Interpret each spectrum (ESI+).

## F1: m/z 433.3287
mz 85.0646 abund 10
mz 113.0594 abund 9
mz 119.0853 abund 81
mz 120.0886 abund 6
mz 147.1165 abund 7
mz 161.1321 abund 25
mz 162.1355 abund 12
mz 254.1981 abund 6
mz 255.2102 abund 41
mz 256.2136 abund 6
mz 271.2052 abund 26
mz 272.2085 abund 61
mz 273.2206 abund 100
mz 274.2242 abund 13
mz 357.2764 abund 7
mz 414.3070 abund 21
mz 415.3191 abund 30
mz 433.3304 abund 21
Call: [M+H]+ of C27H44O4; a weak lead is Barbourgenin, CC1C2C(CC3C4CCC5CC(O)CCC5(C)C4CCC32C)OC12CCC(CO)CO2 or something close to it. (p = 0.51). Observed at 6.8 min.
Peaks:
  85.0646 C5H9O+
  113.0594 C6H9O2+
  119.0853 C9H11+
  147.1165 C11H15+
  161.1321 C12H17+
  255.2102 C19H27+
  271.2052 C19H27O+
  273.2206 C19H29O+
  415.3191 C27H43O3+ (loss of H2O)
  433.3304 C27H45O4+ precursor

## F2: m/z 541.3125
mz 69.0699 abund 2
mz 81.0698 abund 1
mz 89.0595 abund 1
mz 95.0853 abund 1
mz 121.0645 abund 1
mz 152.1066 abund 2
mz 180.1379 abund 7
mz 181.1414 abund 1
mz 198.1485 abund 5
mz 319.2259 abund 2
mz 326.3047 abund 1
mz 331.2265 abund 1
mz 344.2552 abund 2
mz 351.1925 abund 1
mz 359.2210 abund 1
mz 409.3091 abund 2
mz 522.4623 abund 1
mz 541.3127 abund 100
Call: Fragments with one fitting formula: 152.1066 C9H14NO+, 121.0645 C8H9O+, 95.0853 C7H11+, 89.0595 C4H9O2+, 81.0698 C6H9+, 69.0699 C5H9+. Possible markers: 89.0595 (polyethylene glycol unit). No confident formula. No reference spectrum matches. Observed at 6.8 min.

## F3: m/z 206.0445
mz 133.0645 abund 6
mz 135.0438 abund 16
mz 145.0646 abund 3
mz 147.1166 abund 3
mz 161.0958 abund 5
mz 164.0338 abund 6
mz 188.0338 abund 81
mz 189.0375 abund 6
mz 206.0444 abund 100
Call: Ion C10H8NO4+, likely [M+H]+ of C10H7NO4; structure open. This scan alone may not settle the call. (p = 0.78). Observed at 6.8 min.
Peaks:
  135.0438 C8H7O2+ (loss of C2HNO2)
  164.0338 C8H6NO3+ (loss of C2H2O)
  188.0338 C10H6NO3+ (loss of H2O)
  206.0444 C10H8NO4+ precursor

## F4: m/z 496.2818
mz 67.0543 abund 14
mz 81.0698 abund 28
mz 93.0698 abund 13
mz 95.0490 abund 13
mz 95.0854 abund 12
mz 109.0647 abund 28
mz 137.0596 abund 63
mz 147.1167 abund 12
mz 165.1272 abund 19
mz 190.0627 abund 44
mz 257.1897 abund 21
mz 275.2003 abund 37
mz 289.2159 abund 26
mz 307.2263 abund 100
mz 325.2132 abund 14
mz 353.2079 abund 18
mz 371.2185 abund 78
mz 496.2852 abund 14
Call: Fragments with one fitting formula: 165.1272 C11H17O+, 147.1167 C11H15+, 137.0596 C8H9O2+, 109.0647 C7H9O+, 95.0854 C7H11+, 95.0490 C6H7O+, 93.0698 C7H9+, 81.0698 C6H9+, 67.0543 C5H7+. No confident formula. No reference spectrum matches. Observed at 6.8 min.

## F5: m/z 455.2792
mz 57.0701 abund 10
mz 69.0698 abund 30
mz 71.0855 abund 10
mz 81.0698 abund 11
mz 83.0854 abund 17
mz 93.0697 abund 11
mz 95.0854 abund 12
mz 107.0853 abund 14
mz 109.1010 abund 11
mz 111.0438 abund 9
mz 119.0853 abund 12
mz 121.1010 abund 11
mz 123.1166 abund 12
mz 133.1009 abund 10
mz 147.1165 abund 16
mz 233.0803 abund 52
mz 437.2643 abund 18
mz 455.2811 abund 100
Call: Fragments with one fitting formula: 147.1165 C11H15+, 133.1009 C10H13+, 123.1166 C9H15+, 119.0853 C9H11+, 111.0438 C6H7O2+, 109.1010 C8H13+, 107.0853 C8H11+, 95.0854 C7H11+, 93.0697 C7H9+, 83.0854 C6H11+, 81.0698 C6H9+, 71.0855 C5H11+, 69.0698 C5H9+, 57.0701 C4H9+. No confident formula. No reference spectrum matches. Observed at 6.9 min.

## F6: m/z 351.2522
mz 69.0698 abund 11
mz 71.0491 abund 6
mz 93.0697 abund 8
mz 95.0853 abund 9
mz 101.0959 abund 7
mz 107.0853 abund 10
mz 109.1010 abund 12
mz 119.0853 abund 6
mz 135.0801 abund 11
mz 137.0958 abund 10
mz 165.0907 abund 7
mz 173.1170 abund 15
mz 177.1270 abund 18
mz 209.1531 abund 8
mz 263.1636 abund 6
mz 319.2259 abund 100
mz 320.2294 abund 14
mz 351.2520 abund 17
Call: Ion C21H35O4+, likely [M+H]+ of C21H34O4; structure open. (p = 0.81). Observed at 6.9 min.
Peaks:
  69.0698 C5H9+
  71.0491 C4H7O+
  93.0697 C7H9+
  95.0853 C7H11+
  101.0959 C6H13O+
  107.0853 C8H11+
  109.1010 C8H13+
  119.0853 C9H11+
  135.0801 C9H11O+
  137.0958 C9H13O+
  165.0907 C10H13O2+
  173.1170 C9H17O3+
  177.1270 C12H17O+
  209.1531 C13H21O2+
  263.1636 C16H23O3+ (loss of C5H12O)
  319.2259 C20H31O3+ (loss of CH4O)
  351.2520 C21H35O4+ precursor

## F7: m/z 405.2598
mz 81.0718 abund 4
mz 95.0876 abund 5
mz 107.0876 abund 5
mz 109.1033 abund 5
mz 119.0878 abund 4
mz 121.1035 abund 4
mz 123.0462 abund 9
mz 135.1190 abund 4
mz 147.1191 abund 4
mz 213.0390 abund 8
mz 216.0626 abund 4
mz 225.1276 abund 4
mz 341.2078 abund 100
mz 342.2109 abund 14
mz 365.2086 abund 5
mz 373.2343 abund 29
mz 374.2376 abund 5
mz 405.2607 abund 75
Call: Ion C22H38NaO5+, likely [M+Na]+ of C22H38O5; structure open. This scan alone may not settle the call. (p = 0.77). Observed at 7.0 min.
Peaks:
  373.2343 C21H34NaO4+ (loss of CH4O)
  405.2607 C22H38NaO5+ precursor
Ranked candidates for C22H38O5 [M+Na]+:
  0.11 CCCCCC(C=CC1C(OC)CC(O)C1CC=CCCCC(=O)O)OC
  0.06 COC1(C=CCCCCCCO)CCCC1(CC=CCCCC(=O)O)OC
  0.03 COC1CCC(CC=CCCCC(=O)O)(OC)C1C=CCCCCCCO
  0.80 other

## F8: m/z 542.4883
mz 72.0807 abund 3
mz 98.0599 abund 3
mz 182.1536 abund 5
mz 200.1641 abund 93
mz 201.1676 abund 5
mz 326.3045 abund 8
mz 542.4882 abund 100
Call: Best ion formula, uncertain: C31H64N3O4+. (p = 0.58). Observed at 7.0 min.
Peaks:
  182.1536 C11H20NO+
  200.1641 C11H22NO2+
  326.3045 C20H40NO2+
  542.4882 C31H64N3O4+ precursor

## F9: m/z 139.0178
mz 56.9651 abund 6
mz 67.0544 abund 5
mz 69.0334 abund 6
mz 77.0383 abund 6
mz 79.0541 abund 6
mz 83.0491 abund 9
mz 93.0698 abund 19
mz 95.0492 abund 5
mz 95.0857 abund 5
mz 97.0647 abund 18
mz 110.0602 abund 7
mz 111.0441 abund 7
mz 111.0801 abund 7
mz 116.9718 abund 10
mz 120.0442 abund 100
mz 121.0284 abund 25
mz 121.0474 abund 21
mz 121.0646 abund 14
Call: Likely calcium adduct ion: CaC4H7N2O+. This scan alone may not settle the call. (p = 0.77). Observed at 7.0 min.

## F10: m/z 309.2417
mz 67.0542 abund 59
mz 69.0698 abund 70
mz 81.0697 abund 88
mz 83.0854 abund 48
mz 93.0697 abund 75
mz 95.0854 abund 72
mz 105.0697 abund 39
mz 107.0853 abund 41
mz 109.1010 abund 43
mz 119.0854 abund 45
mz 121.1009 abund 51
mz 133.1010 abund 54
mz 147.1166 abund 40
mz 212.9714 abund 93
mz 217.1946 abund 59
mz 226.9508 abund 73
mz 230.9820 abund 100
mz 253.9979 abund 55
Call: The ion is C19H33O3+. (p = 0.99). Observed at 7.0 min.
Peaks:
  67.0542 C5H7+
  69.0698 C5H9+
  81.0697 C6H9+
  83.0854 C6H11+
  93.0697 C7H9+
  95.0854 C7H11+
  105.0697 C8H9+
  107.0853 C8H11+
  109.1010 C8H13+
  119.0854 C9H11+
  133.1010 C10H13+
  147.1166 C11H15+
  217.1946 C16H25+ (loss of C3H8O3)

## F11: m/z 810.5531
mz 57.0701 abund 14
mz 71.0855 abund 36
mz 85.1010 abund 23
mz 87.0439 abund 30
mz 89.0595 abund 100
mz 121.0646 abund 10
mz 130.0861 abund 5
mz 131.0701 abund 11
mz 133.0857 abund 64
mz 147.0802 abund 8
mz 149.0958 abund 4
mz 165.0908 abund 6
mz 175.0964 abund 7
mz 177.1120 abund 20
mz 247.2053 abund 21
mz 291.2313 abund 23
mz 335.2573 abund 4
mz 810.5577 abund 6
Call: [M+NH4]+ of C41H76O14; a weak lead is CCCCCCCCCc1ccc(OCCOCCOCCOCCOCCOCCOCCOCCOCCOCCOCCOCCOCCO)cc1 or something close to it. (p = 0.52). Observed at 7.0 min.
Peaks:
  57.0701 C4H9+
  71.0855 C5H11+
  85.1010 C6H13+
  87.0439 C4H7O2+
  89.0595 C4H9O2+
  121.0646 C8H9O+
  131.0701 C6H11O3+
  133.0857 C6H13O3+
  147.0802 C10H11O+
  165.0908 C10H13O2+
  175.0964 C8H15O4+
  177.1120 C8H17O4+
  247.2053 C17H27O+
  291.2313 C19H31O2+
  335.2573 C21H35O3+
  810.5577 C41H80NO14+ precursor
Ranked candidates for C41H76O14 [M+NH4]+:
  0.23 CCCCCCCCCc1ccc(OCCOCCOCCOCCOCCOCCOCCOCCOCCOCCOCCOCCOCCO)cc1
  0.05 CCCCCCC(C)(C)c1ccc(OCCOCCOCCOCCOCCOCCOCCOCCOCCOCCOCCOCCOCCO)cc1
  0.05 CCC(C)CCC(CC)c1ccc(OCCOCCOCCOCCOCCOCCOCCOCCOCCOCCOCCOCCOCCO)cc1
  0.03 CCCCCC(C)(CC)c1ccc(OCCOCCOCCOCCOCCOCCOCCOCCOCCOCCOCCOCCOCCO)cc1
  0.64 other

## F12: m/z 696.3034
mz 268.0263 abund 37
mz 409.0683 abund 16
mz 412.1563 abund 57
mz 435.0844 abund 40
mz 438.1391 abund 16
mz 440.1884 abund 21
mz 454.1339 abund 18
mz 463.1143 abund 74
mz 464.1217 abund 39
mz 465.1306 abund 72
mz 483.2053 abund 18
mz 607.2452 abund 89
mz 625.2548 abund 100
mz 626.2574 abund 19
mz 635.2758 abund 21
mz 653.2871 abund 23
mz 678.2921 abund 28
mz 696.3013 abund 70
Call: Precursor loses H2O to 678.2921. No confident formula. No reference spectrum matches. Observed at 7.0 min.

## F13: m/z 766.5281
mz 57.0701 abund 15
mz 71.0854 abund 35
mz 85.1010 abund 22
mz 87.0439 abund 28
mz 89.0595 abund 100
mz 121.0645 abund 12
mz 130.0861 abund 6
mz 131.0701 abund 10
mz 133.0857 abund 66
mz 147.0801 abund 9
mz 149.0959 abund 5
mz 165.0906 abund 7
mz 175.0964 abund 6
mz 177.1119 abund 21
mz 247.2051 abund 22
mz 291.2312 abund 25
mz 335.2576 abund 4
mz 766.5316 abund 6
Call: [M+NH4]+ of C39H72O13; a weak lead is CCCCCCCCCc1ccc(OCCOCCOCCOCCOCCOCCOCCOCCOCCOCCOCCOCCO)cc1 or something close to it. (p = 0.52). Observed at 7.0 min.
Peaks:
  57.0701 C4H9+
  71.0854 C5H11+
  85.1010 C6H13+
  87.0439 C4H7O2+
  89.0595 C4H9O2+
  121.0645 C8H9O+
  131.0701 C6H11O3+
  133.0857 C6H13O3+
  147.0801 C10H11O+
  149.0959 C10H13O+
  165.0906 C10H13O2+
  175.0964 C8H15O4+
  177.1119 C8H17O4+
  247.2051 C17H27O+
  291.2312 C19H31O2+
  335.2576 C21H35O3+
  766.5316 C39H76NO13+ precursor
Ranked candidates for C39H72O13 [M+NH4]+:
  0.33 CCCCCCCCCc1ccc(OCCOCCOCCOCCOCCOCCOCCOCCOCCOCCOCCOCCO)cc1
  0.04 CCCCCCC(C)(C)c1ccc(OCCOCCOCCOCCOCCOCCOCCOCCOCCOCCOCCOCCO)cc1
  0.63 other

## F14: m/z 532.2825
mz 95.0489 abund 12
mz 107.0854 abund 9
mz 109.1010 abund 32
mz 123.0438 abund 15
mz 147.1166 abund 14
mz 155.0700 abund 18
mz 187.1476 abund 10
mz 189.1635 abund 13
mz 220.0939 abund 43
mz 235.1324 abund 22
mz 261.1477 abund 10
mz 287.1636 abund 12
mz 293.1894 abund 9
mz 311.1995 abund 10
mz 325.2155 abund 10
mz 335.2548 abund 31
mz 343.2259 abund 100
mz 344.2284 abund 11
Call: Fragments with one fitting formula: 155.0700 C8H11O3+, 147.1166 C11H15+, 123.0438 C7H7O2+, 109.1010 C8H13+, 107.0854 C8H11+, 95.0489 C6H7O+. No confident formula. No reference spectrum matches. Observed at 7.0 min.

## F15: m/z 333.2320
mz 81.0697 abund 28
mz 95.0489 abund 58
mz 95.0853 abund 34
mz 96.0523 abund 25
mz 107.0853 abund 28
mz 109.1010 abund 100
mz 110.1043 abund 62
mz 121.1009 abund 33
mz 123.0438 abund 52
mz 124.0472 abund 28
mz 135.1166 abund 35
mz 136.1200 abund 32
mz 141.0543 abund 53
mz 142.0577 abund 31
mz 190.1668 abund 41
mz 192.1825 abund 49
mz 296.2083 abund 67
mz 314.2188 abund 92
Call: Fragments with one fitting formula: 135.1166 C10H15+, 123.0438 C7H7O2+, 109.1010 C8H13+, 107.0853 C8H11+, 95.0853 C7H11+, 95.0489 C6H7O+, 81.0697 C6H9+. No confident formula. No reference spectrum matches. Observed at 7.0 min.

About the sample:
Organism: Alternaria
Mass spectrometer: Q Exactive
Preparation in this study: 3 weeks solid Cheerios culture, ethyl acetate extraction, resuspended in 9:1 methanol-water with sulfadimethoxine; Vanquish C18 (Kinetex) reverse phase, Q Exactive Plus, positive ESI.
Extract: ethyl acetate
Method: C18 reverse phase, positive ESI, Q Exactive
Material: fungal culture extract
Time: 3 weeks
Dataset: Chemical and Genetic Fungal Diversity
Accession: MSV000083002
